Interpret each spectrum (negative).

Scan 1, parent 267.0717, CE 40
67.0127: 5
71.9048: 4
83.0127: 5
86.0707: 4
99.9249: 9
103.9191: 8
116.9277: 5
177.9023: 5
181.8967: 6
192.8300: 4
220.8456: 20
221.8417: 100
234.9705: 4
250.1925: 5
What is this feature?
Likely inorganic or metal-containing ion. Observed at 101 s.

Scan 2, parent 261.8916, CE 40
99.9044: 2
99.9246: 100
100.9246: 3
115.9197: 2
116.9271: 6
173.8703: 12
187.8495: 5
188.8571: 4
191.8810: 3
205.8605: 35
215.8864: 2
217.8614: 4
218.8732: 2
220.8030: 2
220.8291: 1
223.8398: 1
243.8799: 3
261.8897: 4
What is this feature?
Likely inorganic or metal-containing ion. The spectrum may be mixed. Observed at 101 s.

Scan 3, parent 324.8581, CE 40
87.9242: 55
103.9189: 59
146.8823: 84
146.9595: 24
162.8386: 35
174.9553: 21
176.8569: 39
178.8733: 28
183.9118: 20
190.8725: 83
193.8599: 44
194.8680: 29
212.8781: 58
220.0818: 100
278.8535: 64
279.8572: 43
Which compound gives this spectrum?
Likely inorganic or metal-containing ion. Observed at 101 s.

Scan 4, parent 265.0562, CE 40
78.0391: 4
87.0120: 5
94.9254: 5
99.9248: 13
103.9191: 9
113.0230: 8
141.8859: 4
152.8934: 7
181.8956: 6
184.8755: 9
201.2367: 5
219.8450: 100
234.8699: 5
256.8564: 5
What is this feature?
Likely inorganic or metal-containing ion. Observed at 101 s.

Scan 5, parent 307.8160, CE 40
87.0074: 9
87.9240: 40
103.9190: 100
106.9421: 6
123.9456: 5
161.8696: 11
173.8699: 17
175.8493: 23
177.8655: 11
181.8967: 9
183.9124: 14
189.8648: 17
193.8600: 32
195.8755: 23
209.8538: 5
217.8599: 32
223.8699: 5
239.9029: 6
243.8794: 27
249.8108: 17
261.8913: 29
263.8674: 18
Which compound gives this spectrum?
Likely inorganic or metal-containing ion. The spectrum may be mixed. Observed at 101 s.

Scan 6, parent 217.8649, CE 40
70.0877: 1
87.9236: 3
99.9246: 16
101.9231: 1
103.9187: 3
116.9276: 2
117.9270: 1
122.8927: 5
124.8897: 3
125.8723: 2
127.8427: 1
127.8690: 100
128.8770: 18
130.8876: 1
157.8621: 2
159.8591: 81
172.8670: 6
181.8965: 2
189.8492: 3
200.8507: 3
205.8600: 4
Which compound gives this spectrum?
Likely inorganic or metal-containing ion. Observed at 102 s.

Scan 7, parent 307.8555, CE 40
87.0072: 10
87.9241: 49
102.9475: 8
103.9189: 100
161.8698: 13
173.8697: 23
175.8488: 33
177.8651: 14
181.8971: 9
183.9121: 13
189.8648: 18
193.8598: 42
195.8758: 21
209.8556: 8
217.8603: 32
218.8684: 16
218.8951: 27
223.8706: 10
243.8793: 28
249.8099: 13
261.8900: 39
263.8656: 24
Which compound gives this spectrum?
Likely inorganic or metal-containing ion. Observed at 102 s.

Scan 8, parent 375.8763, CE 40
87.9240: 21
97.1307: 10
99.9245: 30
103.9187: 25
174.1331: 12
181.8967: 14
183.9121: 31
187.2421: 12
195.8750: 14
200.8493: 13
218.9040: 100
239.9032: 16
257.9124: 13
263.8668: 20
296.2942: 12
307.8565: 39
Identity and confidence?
Likely inorganic or metal-containing ion. The spectrum may be mixed. Observed at 102 s.

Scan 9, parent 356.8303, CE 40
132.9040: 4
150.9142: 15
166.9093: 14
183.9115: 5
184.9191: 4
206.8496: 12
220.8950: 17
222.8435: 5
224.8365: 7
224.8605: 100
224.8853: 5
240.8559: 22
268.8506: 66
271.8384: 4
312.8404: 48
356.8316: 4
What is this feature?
Likely inorganic or metal-containing ion. Observed at 102 s.

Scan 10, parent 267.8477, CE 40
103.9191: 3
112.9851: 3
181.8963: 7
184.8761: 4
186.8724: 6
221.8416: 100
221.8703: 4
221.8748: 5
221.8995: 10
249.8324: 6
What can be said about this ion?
Likely inorganic or metal-containing ion. Observed at 102 s.

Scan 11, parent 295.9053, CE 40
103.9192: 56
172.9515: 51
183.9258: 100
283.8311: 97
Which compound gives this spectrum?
Likely inorganic or metal-containing ion. Observed at 102 s.

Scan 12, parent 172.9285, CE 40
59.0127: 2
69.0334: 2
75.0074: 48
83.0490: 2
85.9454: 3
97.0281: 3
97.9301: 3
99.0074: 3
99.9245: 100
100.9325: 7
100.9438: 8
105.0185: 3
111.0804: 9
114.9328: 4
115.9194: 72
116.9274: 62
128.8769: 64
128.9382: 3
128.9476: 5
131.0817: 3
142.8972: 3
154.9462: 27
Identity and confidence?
Likely inorganic or metal-containing ion. The spectrum may be mixed. Observed at 102 s.

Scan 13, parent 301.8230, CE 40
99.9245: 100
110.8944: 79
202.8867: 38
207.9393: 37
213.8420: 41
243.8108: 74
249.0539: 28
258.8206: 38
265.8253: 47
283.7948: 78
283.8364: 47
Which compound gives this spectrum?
Likely inorganic or metal-containing ion. The spectrum may be mixed. Observed at 102 s.

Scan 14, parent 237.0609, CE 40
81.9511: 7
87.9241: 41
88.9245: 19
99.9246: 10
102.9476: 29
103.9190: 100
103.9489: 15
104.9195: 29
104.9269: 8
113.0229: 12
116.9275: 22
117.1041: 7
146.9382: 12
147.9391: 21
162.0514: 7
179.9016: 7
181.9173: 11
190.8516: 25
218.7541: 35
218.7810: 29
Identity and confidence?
Likely inorganic or metal-containing ion. The spectrum may be mixed. Observed at 103 s.

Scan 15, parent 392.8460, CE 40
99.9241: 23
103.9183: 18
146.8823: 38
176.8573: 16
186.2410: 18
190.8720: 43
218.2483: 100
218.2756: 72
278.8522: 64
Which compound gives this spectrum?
Likely inorganic or metal-containing ion. This scan alone may not settle the call. Observed at 103 s.

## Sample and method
Species: Edwardsiella tarda
Mass spectrometer: Agilent 6470A
Preparation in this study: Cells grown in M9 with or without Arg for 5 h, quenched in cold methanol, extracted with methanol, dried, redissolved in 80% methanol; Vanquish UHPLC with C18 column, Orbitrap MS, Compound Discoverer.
Strain: ATCC 15947
Medium: M9 minimal medium
Time: 5 h
Treatment: exogenous L-arginine
Material: Bacterial cells
Study: Impact of Exogenous Arginine Addition on the Bacterial Metabolome
